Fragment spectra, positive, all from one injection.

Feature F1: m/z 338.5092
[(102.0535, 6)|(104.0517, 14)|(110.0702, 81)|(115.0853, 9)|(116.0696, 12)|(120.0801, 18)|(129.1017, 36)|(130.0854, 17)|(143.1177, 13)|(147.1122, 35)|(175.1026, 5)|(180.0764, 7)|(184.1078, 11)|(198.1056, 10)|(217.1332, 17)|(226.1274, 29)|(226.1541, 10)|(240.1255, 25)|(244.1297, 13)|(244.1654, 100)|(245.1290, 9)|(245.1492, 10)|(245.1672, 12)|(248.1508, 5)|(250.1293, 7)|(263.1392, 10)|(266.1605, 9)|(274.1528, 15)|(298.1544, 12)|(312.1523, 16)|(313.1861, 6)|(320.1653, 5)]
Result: Low-mass fragments fit 116.0696 C5H10NO2+, 115.0853 C5H11N2O+, 102.0535 C4H8NO2+. No formula scored well. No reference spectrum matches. tR 3.5 min.

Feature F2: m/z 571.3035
[(101.0696, 2)|(102.0537, 2)|(110.0703, 6) C5H8N3+|(116.0696, 3)|(120.0798, 7)|(126.0541, 2)|(129.1013, 2)|(133.0602, 4) C4H9N2O3+|(155.0921, 2)|(171.1126, 4)|(175.1075, 3)|(197.1286, 4)|(213.0867, 7)|(215.1387, 29)|(216.1418, 3)|(217.1323, 10) C13H17N2O+|(226.1183, 4)|(230.1134, 100) C9H16N3O4+|(231.1161, 9)|(234.1091, 2)|(235.1188, 4)|(243.1340, 16)|(244.1352, 2)|(245.1287, 8)|(266.1245, 4)|(288.1915, 6)|(314.1709, 14)|(329.1814, 6)|(331.1612, 8)|(342.2013, 3)|(363.1772, 4)|(405.7220, 2)|(419.7198, 4)|(428.2136, 11)|(429.2164, 2)|(571.3071, 2) C25H43N6O9+ precursor]
Result: [M+H]+ of C25H42N6O9; a weak lead is CCC(C)C(NC(=O)C(N)CCC(=O)O)C(=O)NC(C(=O)N1CCCC1C(=O)NC(CC(N)=O)C(=O)O)C(C)C or something close to it. (p = 0.51). tR 3.5 min.
Possible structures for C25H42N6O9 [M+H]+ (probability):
0.13 CCC(C)C(NC(=O)C(N)CCC(=O)O)C(=O)NC(C(=O)N1CCCC1C(=O)NC(CC(N)=O)C(=O)O)C(C)C
0.87 none of these

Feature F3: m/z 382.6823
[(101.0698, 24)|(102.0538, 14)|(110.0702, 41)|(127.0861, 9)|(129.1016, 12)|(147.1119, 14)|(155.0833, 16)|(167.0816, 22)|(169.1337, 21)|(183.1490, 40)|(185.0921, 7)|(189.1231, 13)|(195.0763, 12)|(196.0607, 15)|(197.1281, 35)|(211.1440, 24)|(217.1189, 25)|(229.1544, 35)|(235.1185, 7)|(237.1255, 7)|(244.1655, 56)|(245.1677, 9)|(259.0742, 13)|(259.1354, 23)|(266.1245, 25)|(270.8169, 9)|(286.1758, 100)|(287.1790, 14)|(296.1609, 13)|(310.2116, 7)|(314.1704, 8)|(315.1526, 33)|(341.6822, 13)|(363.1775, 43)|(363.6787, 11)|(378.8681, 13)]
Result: Low-mass fragments fit 102.0538 C4H8NO2+, 101.0698 C4H9N2O+. No formula scored well. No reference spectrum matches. tR 3.6 min.

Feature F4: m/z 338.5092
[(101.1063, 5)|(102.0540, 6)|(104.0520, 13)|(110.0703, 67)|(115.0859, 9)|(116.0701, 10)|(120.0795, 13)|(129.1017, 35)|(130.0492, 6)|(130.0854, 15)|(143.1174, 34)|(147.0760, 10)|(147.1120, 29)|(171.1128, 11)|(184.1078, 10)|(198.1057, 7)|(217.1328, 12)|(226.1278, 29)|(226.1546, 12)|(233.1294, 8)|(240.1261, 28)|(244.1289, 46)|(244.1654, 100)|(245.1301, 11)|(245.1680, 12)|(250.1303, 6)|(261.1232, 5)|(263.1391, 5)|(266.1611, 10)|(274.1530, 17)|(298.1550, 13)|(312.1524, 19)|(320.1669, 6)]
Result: Low-mass fragments fit 116.0701 C5H10NO2+, 115.0859 C5H11N2O+, 102.0540 C4H8NO2+. No formula scored well. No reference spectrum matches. tR 3.7 min.

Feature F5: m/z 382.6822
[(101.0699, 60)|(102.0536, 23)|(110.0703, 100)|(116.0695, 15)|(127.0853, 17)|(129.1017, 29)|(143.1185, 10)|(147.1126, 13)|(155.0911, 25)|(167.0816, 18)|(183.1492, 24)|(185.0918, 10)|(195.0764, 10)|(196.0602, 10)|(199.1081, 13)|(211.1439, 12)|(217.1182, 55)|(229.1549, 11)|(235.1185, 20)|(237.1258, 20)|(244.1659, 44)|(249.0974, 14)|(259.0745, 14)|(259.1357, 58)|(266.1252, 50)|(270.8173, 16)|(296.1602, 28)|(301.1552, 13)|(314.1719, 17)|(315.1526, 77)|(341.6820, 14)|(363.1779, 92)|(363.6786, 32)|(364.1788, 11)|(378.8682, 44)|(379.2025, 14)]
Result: Low-mass fragments fit 116.0695 C5H10NO2+, 102.0536 C4H8NO2+, 101.0699 C4H9N2O+. No formula scored well. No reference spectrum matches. tR 3.7 min.

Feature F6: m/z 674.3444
[(130.0497, 1)|(136.0753, 1)|(143.1171, 2)|(147.0759, 11) C5H11N2O3+|(171.1125, 3)|(227.1031, 2)|(233.1281, 12) C13H17N2O2+|(234.1321, 2)|(244.1291, 100)|(245.1321, 11)|(246.1344, 1)|(261.1231, 7)|(262.1278, 1)|(268.1654, 5)|(403.2336, 1)|(407.1923, 3)|(431.2287, 1)|(504.2446, 23)|(505.2484, 6)|(506.2516, 1)|(674.3493, 4) C32H48N7O9+ precursor]
Result: [M+H]+ of C32H47N7O9; a weak lead is CC(N)C(=O)NC(C(=O)N1CCCC1C(=O)NC(Cc1ccc(O)cc1)C(=O)N1CCCC1C(=O)NC(CCC(N)=O)C(=O)O)C(C)C or something close to it. (p = 0.51). tR 3.7 min.
Possible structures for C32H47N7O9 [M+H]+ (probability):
0.51 CC(N)C(=O)NC(C(=O)N1CCCC1C(=O)NC(Cc1ccc(O)cc1)C(=O)N1CCCC1C(=O)NC(CCC(N)=O)C(=O)O)C(C)C
0.49 none of these

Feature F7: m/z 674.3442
[(130.0493, 1)|(136.0752, 1)|(143.1172, 3)|(147.0758, 11) C5H11N2O3+|(171.1124, 3)|(227.1025, 3)|(233.1284, 13)|(234.1316, 2)|(244.1289, 100)|(245.1320, 11)|(246.1344, 1)|(261.1230, 9)|(262.1263, 1)|(268.1652, 5)|(376.1862, 1)|(407.1922, 3)|(431.2283, 2)|(504.2448, 25)|(505.2477, 6)|(506.2506, 1)|(674.3500, 5) C32H48N7O9+ precursor]
Result: [M+H]+ of C32H47N7O9; a weak lead is CC(N)C(=O)NC(C(=O)N1CCCC1C(=O)NC(Cc1ccc(O)cc1)C(=O)N1CCCC1C(=O)NC(CCC(N)=O)C(=O)O)C(C)C or something close to it. (p = 0.51). tR 3.9 min.
Possible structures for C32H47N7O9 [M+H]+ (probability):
0.51 CC(N)C(=O)NC(C(=O)N1CCCC1C(=O)NC(Cc1ccc(O)cc1)C(=O)N1CCCC1C(=O)NC(CCC(N)=O)C(=O)O)C(C)C
0.49 none of these

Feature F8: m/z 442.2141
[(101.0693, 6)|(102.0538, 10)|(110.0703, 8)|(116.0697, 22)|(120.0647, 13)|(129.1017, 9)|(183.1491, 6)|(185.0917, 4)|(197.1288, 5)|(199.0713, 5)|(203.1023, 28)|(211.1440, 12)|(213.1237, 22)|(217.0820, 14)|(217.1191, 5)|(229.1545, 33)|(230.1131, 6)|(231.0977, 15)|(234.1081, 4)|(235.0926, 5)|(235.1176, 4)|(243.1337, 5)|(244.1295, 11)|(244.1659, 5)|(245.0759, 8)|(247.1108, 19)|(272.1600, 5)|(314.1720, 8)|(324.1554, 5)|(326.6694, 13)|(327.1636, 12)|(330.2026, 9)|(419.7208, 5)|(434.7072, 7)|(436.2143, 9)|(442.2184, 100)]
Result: Low-mass fragments fit 116.0697 C5H10NO2+, 102.0538 C4H8NO2+, 101.0693 C4H9N2O+. Formula candidates: C24H32N3O3S+ (87% of fragment height). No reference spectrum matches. tR 4.0 min.

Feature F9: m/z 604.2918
[(98.0589, 3)|(116.0697, 26) C5H10NO2+|(126.0543, 3) C6H8NO2+|(136.0749, 47) C8H10NO+|(137.0784, 4)|(169.1335, 43) C9H17N2O+|(170.1367, 4)|(197.1282, 45) C10H17N2O2+|(198.1313, 4)|(201.1234, 5) C9H17N2O3+|(209.0919, 2)|(227.1025, 57) C10H15N2O4+|(228.1056, 7)|(229.1178, 12) C10H17N2O4+|(233.1283, 49) C13H17N2O2+|(234.1313, 7)|(245.1131, 11)|(261.1233, 74)|(262.1267, 11)|(293.1127, 3)|(298.1762, 3)|(326.1708, 58)|(327.1738, 9)|(342.1811, 6)|(344.1811, 4)|(360.1917, 32)|(361.1944, 6)|(441.2342, 20)|(442.2376, 4)|(461.2394, 10)|(462.2424, 2)|(489.2339, 69) C24H33N4O7+|(490.2368, 15)|(491.2395, 3)|(507.2447, 2)|(604.2963, 100) C29H42N5O9+ precursor]
Result: [M+H]+ of C29H41N5O9; probably beta-casochemotide-1, CC(C)C(NC(=O)C1CCCN1C(=O)C(N)Cc1ccc(O)cc1)C(=O)NC(CCC(=O)O)C(=O)N1CCCC1C(=O)O or a near isomer. (p = 0.74). tR 4.0 min.
Possible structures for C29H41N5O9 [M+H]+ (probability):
0.74 beta-casochemotide-1, CC(C)C(NC(=O)C1CCCN1C(=O)C(N)Cc1ccc(O)cc1)C(=O)NC(CCC(=O)O)C(=O)N1CCCC1C(=O)O
0.26 none of these

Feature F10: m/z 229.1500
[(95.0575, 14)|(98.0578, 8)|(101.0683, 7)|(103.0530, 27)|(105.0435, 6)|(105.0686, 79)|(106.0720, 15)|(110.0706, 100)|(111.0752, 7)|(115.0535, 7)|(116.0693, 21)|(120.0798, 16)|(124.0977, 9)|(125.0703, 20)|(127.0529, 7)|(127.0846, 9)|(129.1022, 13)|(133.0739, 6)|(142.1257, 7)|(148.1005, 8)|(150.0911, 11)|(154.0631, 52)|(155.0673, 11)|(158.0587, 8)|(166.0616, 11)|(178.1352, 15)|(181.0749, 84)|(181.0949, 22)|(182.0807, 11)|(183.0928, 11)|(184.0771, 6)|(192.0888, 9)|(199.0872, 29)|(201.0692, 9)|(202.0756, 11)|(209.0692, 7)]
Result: No formula scored well. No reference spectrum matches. tR 4.1 min.

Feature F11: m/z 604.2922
[(98.0589, 3)|(116.0697, 25) C5H10NO2+|(126.0543, 3)|(136.0750, 48) C8H10NO+|(137.0782, 4)|(169.1334, 46) C9H17N2O+|(170.1369, 4)|(197.1282, 43) C10H17N2O2+|(198.1314, 4)|(201.1234, 5) C9H17N2O3+|(227.1025, 57) C10H15N2O4+|(228.1060, 6)|(229.1179, 11) C10H17N2O4+|(233.1282, 48) C13H17N2O2+|(234.1317, 6)|(245.1130, 11)|(261.1232, 73)|(262.1267, 10)|(293.1131, 3)|(298.1761, 3)|(326.1708, 58)|(327.1740, 8)|(342.1812, 6)|(344.1817, 4)|(360.1914, 32)|(361.1947, 6)|(390.1661, 2)|(423.2230, 2)|(441.2339, 20)|(442.2374, 4)|(461.2390, 12)|(462.2419, 3)|(489.2336, 67) C24H33N4O7+|(490.2371, 16)|(491.2394, 3)|(604.2966, 100) C29H42N5O9+ precursor]
Result: [M+H]+ of C29H41N5O9; probably beta-casochemotide-1, CC(C)C(NC(=O)C1CCCN1C(=O)C(N)Cc1ccc(O)cc1)C(=O)NC(CCC(=O)O)C(=O)N1CCCC1C(=O)O or a near isomer. Likely class: Polypeptides. (p = 0.74). tR 4.1 min.
Possible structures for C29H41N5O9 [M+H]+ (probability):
0.74 beta-casochemotide-1, CC(C)C(NC(=O)C1CCCN1C(=O)C(N)Cc1ccc(O)cc1)C(=O)NC(CCC(=O)O)C(=O)N1CCCC1C(=O)O
0.26 none of these

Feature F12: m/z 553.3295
[(98.0590, 1)|(120.0798, 3)|(126.0548, 1)|(130.0491, 3)|(136.0752, 4)|(147.0759, 18) C5H11N2O3+|(169.1336, 3)|(183.1490, 12)|(184.1521, 1)|(197.1286, 2)|(211.1439, 21) C11H19N2O2+|(212.1473, 2)|(227.1027, 4)|(244.1290, 100)|(245.1137, 22)|(246.1174, 2)|(283.1438, 2)|(292.2017, 1)|(310.2125, 4)|(343.1974, 3)|(407.2650, 1)|(440.2498, 2)|(553.3335, 24) C26H45N6O7+ precursor]
Result: [M+H]+ of C26H44N6O7; a weak lead is CC(C)CC(N)C(=O)N1CCCC1C(=O)NC(C(=O)N1CCCC1C(=O)NC(CCC(N)=O)C(=O)O)C(C)C or something close to it. (p = 0.58). tR 4.1 min.
Possible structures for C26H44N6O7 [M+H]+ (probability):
0.58 CC(C)CC(N)C(=O)N1CCCC1C(=O)NC(C(=O)N1CCCC1C(=O)NC(CCC(N)=O)C(=O)O)C(C)C
0.05 CCC(C)C(N)C(=O)N1CCCC1C(=O)NC(C(=O)N1CCCC1C(=O)NC(CCC(N)=O)C(=O)O)C(C)C (in silico)
0.37 none of these

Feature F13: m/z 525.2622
[(101.0699, 4)|(102.0535, 6) C4H8NO2+|(104.0511, 3)|(110.0709, 14) C5H8N3+|(115.0863, 4) C5H11N2O+|(116.0703, 7) C5H10NO2+|(120.0805, 4)|(129.1016, 13)|(130.0489, 7) C5H8NO3+|(136.0753, 6) C8H10NO+|(143.1174, 3)|(147.0760, 22) C5H11N2O3+|(169.1332, 4) C9H17N2O+|(171.1127, 5) C8H15N2O2+|(183.1127, 3)|(183.1481, 8)|(187.1076, 3)|(197.1277, 6) C10H17N2O2+|(198.1254, 3)|(199.1070, 3)|(201.1242, 3)|(211.1431, 6) C11H19N2O2+|(213.1227, 6) C10H17N2O3+|(215.1392, 5)|(217.1194, 11)|(226.1188, 7)|(227.1021, 9)|(229.1172, 6)|(229.1532, 9)|(244.1293, 100)|(244.1631, 3)|(245.1318, 11)|(261.1227, 3)|(314.1724, 9)|(315.1751, 3)|(351.2048, 3)]
Result: Ion formula probably C23H37N6O8+. (p = 0.53). tR 4.2 min.

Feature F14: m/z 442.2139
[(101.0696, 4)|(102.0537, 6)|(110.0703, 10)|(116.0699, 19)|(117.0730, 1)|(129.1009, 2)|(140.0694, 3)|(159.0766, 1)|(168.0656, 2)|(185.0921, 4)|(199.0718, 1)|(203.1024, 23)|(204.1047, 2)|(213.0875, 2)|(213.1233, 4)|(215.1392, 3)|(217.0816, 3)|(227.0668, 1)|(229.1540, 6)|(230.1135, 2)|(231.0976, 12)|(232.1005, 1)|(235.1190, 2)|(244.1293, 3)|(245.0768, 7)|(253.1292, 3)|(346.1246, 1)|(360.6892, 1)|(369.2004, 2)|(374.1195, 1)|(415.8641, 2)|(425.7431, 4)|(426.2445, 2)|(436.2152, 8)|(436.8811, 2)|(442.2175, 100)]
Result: Low-mass fragments fit 116.0699 C5H10NO2+, 102.0537 C4H8NO2+, 101.0696 C4H9N2O+. Formula candidates: C24H32N3O3S+ (83% of fragment height). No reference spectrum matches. tR 4.2 min.

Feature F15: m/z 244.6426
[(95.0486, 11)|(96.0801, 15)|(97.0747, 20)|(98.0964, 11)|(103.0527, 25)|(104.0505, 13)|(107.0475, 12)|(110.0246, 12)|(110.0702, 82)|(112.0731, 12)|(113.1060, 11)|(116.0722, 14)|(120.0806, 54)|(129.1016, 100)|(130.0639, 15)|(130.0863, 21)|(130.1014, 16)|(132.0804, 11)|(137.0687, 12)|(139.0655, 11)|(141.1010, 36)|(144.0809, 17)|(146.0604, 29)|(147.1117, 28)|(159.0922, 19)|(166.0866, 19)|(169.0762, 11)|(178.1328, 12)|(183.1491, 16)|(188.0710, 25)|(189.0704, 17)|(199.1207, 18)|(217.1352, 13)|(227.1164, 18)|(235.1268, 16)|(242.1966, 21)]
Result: No formula scored well. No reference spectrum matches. tR 4.4 min.

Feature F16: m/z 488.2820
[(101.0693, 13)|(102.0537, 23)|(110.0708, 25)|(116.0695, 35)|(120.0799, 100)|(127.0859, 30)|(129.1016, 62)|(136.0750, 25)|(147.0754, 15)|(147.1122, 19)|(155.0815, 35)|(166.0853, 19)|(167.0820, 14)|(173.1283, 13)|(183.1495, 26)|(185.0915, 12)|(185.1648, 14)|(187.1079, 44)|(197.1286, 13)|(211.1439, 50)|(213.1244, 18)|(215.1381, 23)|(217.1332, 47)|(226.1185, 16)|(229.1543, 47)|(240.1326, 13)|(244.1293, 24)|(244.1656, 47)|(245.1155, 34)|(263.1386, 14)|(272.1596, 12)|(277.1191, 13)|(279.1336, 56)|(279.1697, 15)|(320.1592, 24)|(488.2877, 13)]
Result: Low-mass fragments fit 116.0695 C5H10NO2+, 102.0537 C4H8NO2+, 101.0693 C4H9N2O+. No formula scored well. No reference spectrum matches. tR 4.5 min.

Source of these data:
Organism or sample type: Photorhabdus or Xenorhabdus
MS platform: impact
Preparation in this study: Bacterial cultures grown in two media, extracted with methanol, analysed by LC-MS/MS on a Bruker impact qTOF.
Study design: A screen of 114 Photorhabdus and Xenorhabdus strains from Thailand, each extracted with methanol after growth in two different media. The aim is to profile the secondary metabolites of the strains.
Material: bacterial culture extract
Method: Bruker impact qTOF LC-MS/MS
Extract: methanol
Project: PhotoXeno Thai screen
Tags: Thailand, Bacteria, Xenorhabdus, Photorhabdus
MassIVE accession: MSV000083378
